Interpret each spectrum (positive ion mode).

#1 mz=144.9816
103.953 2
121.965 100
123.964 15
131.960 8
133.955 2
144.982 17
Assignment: Likely inorganic or metal-containing ion. Retention time: 9.7 min.

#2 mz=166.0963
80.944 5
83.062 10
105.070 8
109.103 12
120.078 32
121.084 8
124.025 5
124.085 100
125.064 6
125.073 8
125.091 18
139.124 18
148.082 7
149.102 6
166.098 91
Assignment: Losses from the precursor: C2H2O to 124.085. Likely formula C8H11N3O ([M+H]+, ion C8H12N3O+). This scan alone may not settle the call. Retention time: 9.9 min.
Possible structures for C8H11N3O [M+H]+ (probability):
N-(2,5-dimethylpyrimidin-4-yl)acetamide, CC(=O)Nc1nc(C)ncc1C (in silico) (0.07)
N-(4,6-dimethylpyrimidin-2-yl)acetamide, CC(=O)Nc1nc(C)cc(C)n1 (0.03)
other (0.90)

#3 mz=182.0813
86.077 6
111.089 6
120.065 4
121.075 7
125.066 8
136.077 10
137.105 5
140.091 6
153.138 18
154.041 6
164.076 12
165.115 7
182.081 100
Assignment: Best ion formula, uncertain: C9H12NO3+. This scan alone may not settle the call. Retention time: 9.9 min.

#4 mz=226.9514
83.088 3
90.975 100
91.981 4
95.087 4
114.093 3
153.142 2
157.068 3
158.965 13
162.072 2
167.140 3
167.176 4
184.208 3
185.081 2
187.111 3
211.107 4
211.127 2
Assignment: Reads as salt cluster ion (C3HO4F3Na3+). Retention time: 10.0 min.

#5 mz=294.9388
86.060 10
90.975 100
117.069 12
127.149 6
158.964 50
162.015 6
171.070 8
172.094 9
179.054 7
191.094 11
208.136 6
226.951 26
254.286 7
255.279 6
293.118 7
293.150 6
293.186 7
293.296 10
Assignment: Reads as salt cluster ion (C4O4F6Na3+). Retention time: 10.0 min.

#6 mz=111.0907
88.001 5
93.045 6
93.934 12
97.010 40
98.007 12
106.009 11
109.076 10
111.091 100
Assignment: The ion is C6H11N2+. This scan alone may not settle the call. Retention time: 10.0 min.

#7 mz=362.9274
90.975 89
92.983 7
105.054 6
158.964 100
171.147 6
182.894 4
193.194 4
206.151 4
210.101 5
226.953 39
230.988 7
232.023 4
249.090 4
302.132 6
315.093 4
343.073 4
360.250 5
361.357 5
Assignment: Reads as salt cluster ion (C2H9O10SNa6+). Retention time: 10.0 min.

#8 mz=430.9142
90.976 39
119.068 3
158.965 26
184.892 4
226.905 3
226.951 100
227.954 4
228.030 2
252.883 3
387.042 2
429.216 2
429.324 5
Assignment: Likely inorganic or metal-containing ion. Retention time: 10.0 min.

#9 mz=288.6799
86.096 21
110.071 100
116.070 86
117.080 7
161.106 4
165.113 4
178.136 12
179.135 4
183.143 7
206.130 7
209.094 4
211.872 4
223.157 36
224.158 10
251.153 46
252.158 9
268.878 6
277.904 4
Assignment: Small ions: 86.096 C5H12N+. No formula scored well. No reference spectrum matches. Retention time: 10.0 min.

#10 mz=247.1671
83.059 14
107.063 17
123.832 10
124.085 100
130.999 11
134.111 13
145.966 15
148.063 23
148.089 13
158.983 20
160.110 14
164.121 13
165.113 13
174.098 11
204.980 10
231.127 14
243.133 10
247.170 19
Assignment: Best ion formula, uncertain: C12H19N6+. This scan alone may not settle the call. Some main peaks are unassigned, so the spectrum may be mixed. Retention time: 10.0 min.

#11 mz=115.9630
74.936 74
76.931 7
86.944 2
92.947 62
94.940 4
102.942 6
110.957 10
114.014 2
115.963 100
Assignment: Likely inorganic or metal-containing ion. Retention time: 10.0 min.

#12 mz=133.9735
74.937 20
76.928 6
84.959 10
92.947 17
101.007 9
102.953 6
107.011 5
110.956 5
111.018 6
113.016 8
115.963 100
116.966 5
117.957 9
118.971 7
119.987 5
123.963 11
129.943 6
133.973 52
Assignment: Likely inorganic or metal-containing ion. Retention time: 10.0 min.

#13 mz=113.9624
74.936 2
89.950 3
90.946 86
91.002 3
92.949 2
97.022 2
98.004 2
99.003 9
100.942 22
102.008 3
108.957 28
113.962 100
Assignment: Likely inorganic or metal-containing ion. This scan alone may not settle the call. Retention time: 10.1 min.

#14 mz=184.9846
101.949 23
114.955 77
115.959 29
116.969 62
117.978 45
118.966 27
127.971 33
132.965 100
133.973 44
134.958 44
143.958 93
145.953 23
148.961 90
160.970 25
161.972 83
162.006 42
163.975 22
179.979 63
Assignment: Likely inorganic or metal-containing ion. This scan alone may not settle the call. Retention time: 10.1 min.

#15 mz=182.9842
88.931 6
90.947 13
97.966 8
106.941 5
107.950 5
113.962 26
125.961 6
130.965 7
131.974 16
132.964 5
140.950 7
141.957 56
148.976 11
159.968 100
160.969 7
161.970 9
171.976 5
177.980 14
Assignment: Likely inorganic or metal-containing ion. Retention time: 10.1 min.

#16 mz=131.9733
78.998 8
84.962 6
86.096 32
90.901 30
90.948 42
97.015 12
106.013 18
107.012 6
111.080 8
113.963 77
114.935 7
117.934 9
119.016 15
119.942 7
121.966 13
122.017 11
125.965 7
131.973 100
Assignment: Likely inorganic or metal-containing ion. This scan alone may not settle the call. Retention time: 10.1 min.

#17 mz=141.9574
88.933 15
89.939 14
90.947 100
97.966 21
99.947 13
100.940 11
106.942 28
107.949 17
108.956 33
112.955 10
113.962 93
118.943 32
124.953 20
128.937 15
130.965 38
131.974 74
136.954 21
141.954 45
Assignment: Likely inorganic or metal-containing ion. Retention time: 10.1 min.

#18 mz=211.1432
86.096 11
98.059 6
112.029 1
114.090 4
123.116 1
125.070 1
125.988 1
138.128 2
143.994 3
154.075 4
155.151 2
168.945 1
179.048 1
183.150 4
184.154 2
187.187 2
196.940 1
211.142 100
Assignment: Fragments: 114.090 C6H12NO+, 98.059 C5H8NO+, 86.096 C5H12N+. [M+H]+ of C11H18N2O2; a weak lead is Cyclo(proline-leucine), CC(C)CC1NC(=O)C2CCCN2C1=O or something close to it. Class: Carboxylic acids and derivatives. Retention time: 10.2 min.
Possible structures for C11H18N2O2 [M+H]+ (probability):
Cyclo(proline-leucine), CC(C)CC1NC(=O)C2CCCN2C1=O (0.58)
CCCCC1NC(=O)C2CCCN2C1=O (0.05)
other (0.37)

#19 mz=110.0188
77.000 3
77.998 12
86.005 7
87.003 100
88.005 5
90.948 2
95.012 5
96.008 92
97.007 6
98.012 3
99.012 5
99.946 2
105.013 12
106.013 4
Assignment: Reads as magnesium adduct ion (MgC2H7O2Na+). Retention time: 10.2 min.

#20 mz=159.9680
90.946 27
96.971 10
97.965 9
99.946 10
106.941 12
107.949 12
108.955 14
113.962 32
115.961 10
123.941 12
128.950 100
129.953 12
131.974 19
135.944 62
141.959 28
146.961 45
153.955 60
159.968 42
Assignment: Likely inorganic or metal-containing ion. Retention time: 10.3 min.

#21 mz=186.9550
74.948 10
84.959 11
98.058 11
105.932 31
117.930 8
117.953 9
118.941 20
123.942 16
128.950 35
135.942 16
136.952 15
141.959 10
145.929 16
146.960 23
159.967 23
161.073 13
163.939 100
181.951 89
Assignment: Likely inorganic or metal-containing ion. Retention time: 10.3 min.

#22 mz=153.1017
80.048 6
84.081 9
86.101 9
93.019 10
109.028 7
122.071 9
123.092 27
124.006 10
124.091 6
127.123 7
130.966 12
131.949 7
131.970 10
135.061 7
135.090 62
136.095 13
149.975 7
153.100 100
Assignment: Losses from the precursor: H2O to 135.090. Main product ions: 135.090 C8H11N2+, 123.092 C7H11N2+. Best ion formula, uncertain: C8H13N2O+. Retention time: 10.3 min.

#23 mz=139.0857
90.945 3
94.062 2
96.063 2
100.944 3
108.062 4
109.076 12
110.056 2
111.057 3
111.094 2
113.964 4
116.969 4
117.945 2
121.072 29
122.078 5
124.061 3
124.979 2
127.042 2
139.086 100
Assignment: Losses from the precursor: CH2O to 109.076. The ion is C7H11N2O+. This scan alone may not settle the call. Retention time: 10.3 min.

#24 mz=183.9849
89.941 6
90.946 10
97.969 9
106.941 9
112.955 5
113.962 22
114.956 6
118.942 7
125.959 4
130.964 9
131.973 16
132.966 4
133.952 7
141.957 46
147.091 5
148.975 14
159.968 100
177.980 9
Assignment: Likely inorganic or metal-containing ion. Retention time: 10.4 min.

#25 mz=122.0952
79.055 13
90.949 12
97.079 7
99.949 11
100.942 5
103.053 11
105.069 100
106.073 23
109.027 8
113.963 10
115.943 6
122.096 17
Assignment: Losses from the precursor: NH3 to 105.069. The ion is C8H12N+. This scan alone may not settle the call. Retention time: 10.4 min.

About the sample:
Species: Enterococcus durans
MS platform: maXis 4G
Sample: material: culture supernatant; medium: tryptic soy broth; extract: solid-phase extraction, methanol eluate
Dataset: AMG Bloom Attack
Keywords: bacteria, cultures, bloom
